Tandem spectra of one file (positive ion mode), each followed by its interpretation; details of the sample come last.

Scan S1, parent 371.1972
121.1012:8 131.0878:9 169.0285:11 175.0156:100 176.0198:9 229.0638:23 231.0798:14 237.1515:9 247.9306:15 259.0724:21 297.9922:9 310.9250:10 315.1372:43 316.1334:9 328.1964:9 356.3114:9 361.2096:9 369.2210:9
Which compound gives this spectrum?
Tentative composition C21H27N2O4+. A better scan would help confirm this. Much of the strong signal is not assigned to this ion. Elutes at 331 s.

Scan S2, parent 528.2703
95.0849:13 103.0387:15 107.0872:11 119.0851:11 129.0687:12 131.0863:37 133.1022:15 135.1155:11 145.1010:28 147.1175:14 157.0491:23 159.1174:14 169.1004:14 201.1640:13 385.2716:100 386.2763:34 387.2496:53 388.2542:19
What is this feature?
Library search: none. No formula scored well. Precursor loses C2H8NO4P to 387.2496. Low-mass fragments fit 159.1174 C12H15+, 147.1175 C11H15+, 145.1010 C11H13+, 131.0863 C10H11+, 119.0851 C9H11+, 103.0387 C4H7O3+, 95.0849 C7H11+. Elutes at 332 s.

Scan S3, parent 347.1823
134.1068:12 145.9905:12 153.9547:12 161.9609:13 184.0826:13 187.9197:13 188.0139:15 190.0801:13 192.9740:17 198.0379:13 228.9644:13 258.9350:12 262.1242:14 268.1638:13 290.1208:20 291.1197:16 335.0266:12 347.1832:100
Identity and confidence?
Tentative composition C18H28NaO5+. This ion alone may not settle the call. Much of the strong signal is not assigned to this ion. Elutes at 333 s.

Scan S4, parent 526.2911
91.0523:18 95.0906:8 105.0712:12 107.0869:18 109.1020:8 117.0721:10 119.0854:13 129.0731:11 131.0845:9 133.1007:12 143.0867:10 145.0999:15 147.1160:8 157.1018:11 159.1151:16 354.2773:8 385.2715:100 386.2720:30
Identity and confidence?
Tentative composition C27H45NO7P+. Class: Glycerophospholipids. (p = 0.79). Elutes at 335 s.
Annotated peaks: 109.1020: C8H13+; 119.0854: C9H11+; 131.0845: C10H11+; 133.1007: C10H13+; 145.0999: C11H13+; 147.1160: C11H15+; 157.1018: C12H13+; 159.1151: C12H15+; 385.2715: C25H37O3+

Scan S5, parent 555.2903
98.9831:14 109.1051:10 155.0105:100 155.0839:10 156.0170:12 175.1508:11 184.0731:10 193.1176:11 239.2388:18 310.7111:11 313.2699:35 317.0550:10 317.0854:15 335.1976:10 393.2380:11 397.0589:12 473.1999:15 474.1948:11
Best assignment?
Tentatively the lipid LPI 16:0 (C25H49O12P, [M+H-H2O]+). A better scan would help confirm this. (p = 0.69). Elutes at 336 s.
Annotated peaks: 98.9831: H4O4P+; 155.0105: C3H8O5P+; 335.1976: C16H32O5P+; 393.2380: C19H38O6P+

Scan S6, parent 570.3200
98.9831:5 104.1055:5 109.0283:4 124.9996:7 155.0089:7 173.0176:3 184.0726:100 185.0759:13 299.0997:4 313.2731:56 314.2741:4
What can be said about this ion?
Tentative composition C29H49NO8P+. Elutes at 337 s.
Annotated peaks: 98.9831: H4O4P+; 104.1055: C5H14NO+; 124.9996: C2H6O4P+; 155.0089: C3H8O5P+; 184.0726: C5H15NO4P+; 313.2731: C19H37O3+

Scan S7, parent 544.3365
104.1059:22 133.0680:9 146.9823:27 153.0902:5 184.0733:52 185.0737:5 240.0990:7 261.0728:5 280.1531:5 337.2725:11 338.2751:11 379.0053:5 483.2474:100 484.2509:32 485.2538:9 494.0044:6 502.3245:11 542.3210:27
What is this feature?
Tentative composition C28H51NO7P+. Much of the strong signal is not assigned to this ion. Elutes at 337 s.

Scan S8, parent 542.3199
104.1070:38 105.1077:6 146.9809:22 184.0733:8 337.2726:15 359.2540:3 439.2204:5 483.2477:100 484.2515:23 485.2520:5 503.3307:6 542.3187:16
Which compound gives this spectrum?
Likely formula C26H50NO7P ([M+Na]+, ion C26H50NNaO7P+). Class: Glycerophospholipids. (p = 0.97). Elutes at 338 s.
Annotated peaks: 104.1070: C5H14NO+; 146.9809: C2H5NaO4P+; 439.2204: C21H37NaO6P+; 483.2477: C23H41NaO7P+ (C3H9N lost); 542.3187: C26H50NNaO7P+ (precursor)

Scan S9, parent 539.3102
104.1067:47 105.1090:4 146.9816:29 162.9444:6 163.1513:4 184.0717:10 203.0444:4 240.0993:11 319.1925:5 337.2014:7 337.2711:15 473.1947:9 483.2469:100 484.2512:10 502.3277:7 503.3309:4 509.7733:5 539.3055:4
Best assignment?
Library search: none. No formula scored well. Precursor loses C4H8 to 483.2469. Low-mass fragments fit 104.1067 C5H14NO+. Often a marker: 104.1067 (choline); isomers are possible. Elutes at 339 s.

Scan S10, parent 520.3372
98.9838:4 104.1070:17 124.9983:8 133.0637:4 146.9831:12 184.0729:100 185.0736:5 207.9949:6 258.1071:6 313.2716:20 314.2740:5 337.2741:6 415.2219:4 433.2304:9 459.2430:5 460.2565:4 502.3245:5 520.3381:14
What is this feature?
Likely formula C26H50NO7P ([M+H]+, ion C26H51NO7P+). Class: Glycerophospholipids. (p = 0.95). Elutes at 343 s.
Annotated peaks: 98.9838: H4O4P+; 104.1070: C5H14NO+; 124.9983: C2H6O4P+; 146.9831: C4H4O4P+; 184.0729: C5H15NO4P+; 258.1071: C8H21NO6P+; 313.2716: C19H37O3+; 337.2741: C21H37O3+; 433.2304: C21H38O7P+ (C5H13N lost); 502.3245: C26H49NO6P+ (H2O lost); 520.3381: C26H51NO7P+ (precursor)

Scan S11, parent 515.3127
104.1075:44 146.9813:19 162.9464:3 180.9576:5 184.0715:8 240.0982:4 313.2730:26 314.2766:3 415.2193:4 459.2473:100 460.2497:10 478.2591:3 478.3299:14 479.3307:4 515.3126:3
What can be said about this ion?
Tentative composition C26H47N2O6S+. This ion alone may not settle the call. (p = 0.65). Elutes at 355 s.
Annotated peaks: 104.1075: C5H14NO+; 313.2730: C19H37O3+; 459.2473: C22H39N2O6S+ (C4H8 lost); 515.3126: C26H47N2O6S+ (precursor)

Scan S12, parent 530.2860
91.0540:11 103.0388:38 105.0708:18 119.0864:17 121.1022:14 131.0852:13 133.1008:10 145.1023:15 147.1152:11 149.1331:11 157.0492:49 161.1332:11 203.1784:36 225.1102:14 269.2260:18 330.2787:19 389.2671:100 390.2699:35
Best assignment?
Tentative composition C26H45NO8P+. (p = 0.65). Elutes at 359 s.
Annotated peaks: 91.0540: C7H7+; 103.0388: C4H7O3+; 105.0708: C8H9+; 119.0864: C9H11+; 131.0852: C10H11+; 133.1008: C10H13+; 147.1152: C11H15+; 149.1331: C11H17+; 157.0492: C7H9O4+; 161.1332: C12H17+; 203.1784: C15H23+; 225.1102: C12H17O4+; 269.2260: C20H29+; 330.2787: C22H36NO+; 389.2671: C24H37O4+

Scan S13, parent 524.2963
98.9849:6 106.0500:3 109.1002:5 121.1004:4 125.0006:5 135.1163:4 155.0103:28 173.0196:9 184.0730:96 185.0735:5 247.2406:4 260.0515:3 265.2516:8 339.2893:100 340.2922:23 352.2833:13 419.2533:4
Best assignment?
Tentatively the lipid LPS 18:1 (C24H46NO9P, [M+H]+). (p = 0.63). Elutes at 359 s.
Annotated peaks: 98.9849: H4O4P+; 109.1002: C8H13+; 125.0006: C2H6O4P+; 155.0103: C3H8O5P+; 173.0196: C3H10O6P+; 184.0730: C5H15NO4P+; 247.2406: C18H31+; 265.2516: C18H33O+; 339.2893: C21H39O3+; 352.2833: C21H38NO3+; 419.2533: C21H40O6P+

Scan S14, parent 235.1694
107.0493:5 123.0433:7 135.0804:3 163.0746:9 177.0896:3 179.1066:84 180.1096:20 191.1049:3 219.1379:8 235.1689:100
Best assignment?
[M+H]+ of C15H22O2, probably 3,5-Ditert-butyl-4-hydroxybenzaldehyde, CC(C)(C)c1cc(C=O)cc(C(C)(C)C)c1O. (p = 0.87). Elutes at 362 s.
Annotated peaks: 107.0493: C7H7O+; 123.0433: C7H7O2+; 163.0746: C10H11O2+ (C5H12 lost); 179.1066: C11H15O2+ (*c1cc(C=O)cc(C(C)(C)C)c1O); 219.1379: C14H19O2+ (CH4 lost); 235.1689: C15H23O2+ (precursor)
Candidates for C15H22O2 [M+H]+, with the chance of each: 87% 3,5-Ditert-butyl-4-hydroxybenzaldehyde, CC(C)(C)c1cc(C=O)cc(C(C)(C)C)c1O; 5% 3,5-Di-tert-butylsalicylaldehyde, CC(C)(C)c1cc(C=O)c(O)c(C(C)(C)C)c1; 8% something else

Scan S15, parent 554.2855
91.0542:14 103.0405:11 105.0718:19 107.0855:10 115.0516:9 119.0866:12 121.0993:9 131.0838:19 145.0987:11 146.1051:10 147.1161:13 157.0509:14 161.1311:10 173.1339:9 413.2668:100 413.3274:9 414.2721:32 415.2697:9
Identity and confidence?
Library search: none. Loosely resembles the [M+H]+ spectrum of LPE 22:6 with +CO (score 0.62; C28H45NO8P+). No formula scored well. Precursor loses C2H8NO4P to 413.2668. Low-mass fragments fit 147.1161 C11H15+, 107.0855 C8H11+, 91.0542 C7H7+. Elutes at 362 s.

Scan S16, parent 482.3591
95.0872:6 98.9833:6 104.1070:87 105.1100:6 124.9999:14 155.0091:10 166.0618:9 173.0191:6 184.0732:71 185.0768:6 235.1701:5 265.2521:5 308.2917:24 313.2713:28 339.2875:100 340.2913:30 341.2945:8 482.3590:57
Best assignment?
Probably LPC O-16:0, C24H52NO6P, as [M+H]+. (p = 0.75). Elutes at 364 s.
Annotated peaks: 98.9833: H4O4P+; 104.1070: C5H14NO+; 124.9999: C2H6O4P+; 155.0091: C3H8O5P+; 166.0618: C5H13NO3P+; 173.0191: C3H10O6P+; 184.0732: C5H15NO4P+; 235.1701: C15H23O2+; 265.2521: C18H33O+; 313.2713: C19H37O3+; 339.2875: C21H39O3+; 482.3590: C24H53NO6P+ (precursor)

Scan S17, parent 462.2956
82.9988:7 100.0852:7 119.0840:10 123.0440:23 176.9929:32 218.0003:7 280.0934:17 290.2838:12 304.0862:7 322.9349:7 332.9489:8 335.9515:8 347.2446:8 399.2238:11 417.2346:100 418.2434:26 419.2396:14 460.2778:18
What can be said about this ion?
Tentative composition C23H45NO6P+. A better scan would help confirm this. Elutes at 365 s.

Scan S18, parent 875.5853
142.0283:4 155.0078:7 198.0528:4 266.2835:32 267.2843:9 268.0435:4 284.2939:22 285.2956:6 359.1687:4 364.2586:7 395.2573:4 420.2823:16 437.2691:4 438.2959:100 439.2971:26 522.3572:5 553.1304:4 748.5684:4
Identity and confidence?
Tentatively the lipid LPE O-16:1 (C21H44NO6P, [2M+H]+). This ion alone may not settle the call. (p = 0.57). Elutes at 367 s.
Annotated peaks: 155.0078: C5H3N2O4+; 266.2835: C18H36N+; 284.2939: C18H38NO+; 364.2586: C18H39NO4P+

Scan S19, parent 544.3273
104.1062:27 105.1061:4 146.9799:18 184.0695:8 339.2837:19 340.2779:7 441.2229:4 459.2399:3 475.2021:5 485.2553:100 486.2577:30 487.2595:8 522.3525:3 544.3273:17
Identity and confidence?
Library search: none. No formula scored well. Precursor loses C3H9N to 485.2553. Low-mass fragments fit 104.1062 C5H14NO+. Often a marker: 104.1062 (choline); isomers are possible. Elutes at 368 s.

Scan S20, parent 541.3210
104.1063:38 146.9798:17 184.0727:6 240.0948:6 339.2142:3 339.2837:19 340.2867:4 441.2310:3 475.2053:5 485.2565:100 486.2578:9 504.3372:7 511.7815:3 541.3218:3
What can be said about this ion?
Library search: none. No formula scored well. Precursor loses C4H8 to 485.2565. Low-mass fragments fit 104.1063 C5H14NO+. Often a marker: 104.1063 (choline); isomers are possible. Elutes at 371 s.

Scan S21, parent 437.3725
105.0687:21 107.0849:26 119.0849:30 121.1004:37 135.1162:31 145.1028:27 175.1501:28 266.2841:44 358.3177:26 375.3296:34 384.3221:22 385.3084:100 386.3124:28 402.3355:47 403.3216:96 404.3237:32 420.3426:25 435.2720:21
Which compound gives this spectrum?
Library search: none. Formula candidates: C26H49N2O3+ (score 0.70, explains 51%). Top candidate: [M+H]+ of C26H48N2O3. Under C26H49N2O3+: main product ions: 420.3426 C26H46NO3+, 402.3355 C26H44NO2+, 384.3221 C26H42NO+, 266.2841 C18H36N+, 135.1162 C10H15+, 121.1004 C9H13+, 119.0849 C9H11+, 107.0849 C8H11+, 105.0687 C8H9+. Precursor loses H2O + NH3 to 402.3355. Elutes at 373 s.

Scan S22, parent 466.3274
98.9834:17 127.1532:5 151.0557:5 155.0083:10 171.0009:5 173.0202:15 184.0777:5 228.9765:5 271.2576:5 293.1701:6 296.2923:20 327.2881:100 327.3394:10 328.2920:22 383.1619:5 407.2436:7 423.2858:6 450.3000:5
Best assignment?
Likely formula C23H48NO6P ([M+H]+, ion C23H49NO6P+). (p = 0.92). Elutes at 376 s.
Annotated peaks: 98.9834: H4O4P+; 173.0202: C3H10O6P+; 296.2923: C19H38NO+; 327.2881: C20H39O3+; 423.2858: C21H44O6P+ (C2H5N lost); 450.3000: C22H45NO6P+ (CH4 lost)

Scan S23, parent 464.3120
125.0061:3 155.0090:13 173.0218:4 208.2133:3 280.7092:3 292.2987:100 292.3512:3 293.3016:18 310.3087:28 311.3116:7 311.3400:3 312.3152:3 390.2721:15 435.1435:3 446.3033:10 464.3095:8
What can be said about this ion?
Tentatively the lipid LPE O-18:2 (C23H46NO6P, [M+H]+). A better scan would help confirm this. (p = 0.69). Elutes at 379 s.
Annotated peaks: 155.0090: C3H8O5P+; 292.2987: C20H38N+; 310.3087: C20H40NO+; 446.3033: C23H45NO5P+ (H2O lost); 464.3095: C23H47NO6P+ (precursor)

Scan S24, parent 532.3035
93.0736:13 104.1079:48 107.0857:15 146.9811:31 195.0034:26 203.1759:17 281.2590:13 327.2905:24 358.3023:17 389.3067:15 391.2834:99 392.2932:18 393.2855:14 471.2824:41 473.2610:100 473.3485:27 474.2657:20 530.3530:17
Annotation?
Tentative composition C26H47NO8P+. Elutes at 380 s.
Annotated peaks: 104.1079: C5H14NO+; 107.0857: C8H11+; 195.0034: C5H8O6P+; 389.3067: C25H41O3+; 391.2834: C24H39O4+; 392.2932: C20H43NO4P+; 473.2610: C24H42O7P+ (C2H5NO lost)

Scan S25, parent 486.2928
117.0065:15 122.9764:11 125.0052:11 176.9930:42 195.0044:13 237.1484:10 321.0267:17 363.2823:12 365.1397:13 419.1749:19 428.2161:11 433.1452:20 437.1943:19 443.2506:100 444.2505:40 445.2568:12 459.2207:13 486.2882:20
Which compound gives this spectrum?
Tentatively the lipid LPE O-18:2 (C23H46NO6P, [M+Na]+). A better scan would help confirm this. (p = 0.54). Elutes at 381 s.
Annotated peaks: 237.1484: C14H21O3+; 428.2161: C19H36NNaO6P+ (C4H10 lost); 443.2506: C21H41NaO6P+ (C2H5N lost); 444.2505: C20H40NNaO6P+ (C3H6 lost)

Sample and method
Sample origin: Homo sapiens
Instrument: maXis
Study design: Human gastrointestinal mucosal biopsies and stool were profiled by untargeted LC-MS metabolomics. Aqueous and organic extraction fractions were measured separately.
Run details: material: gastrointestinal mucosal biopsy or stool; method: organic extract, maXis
Title: Human dataset
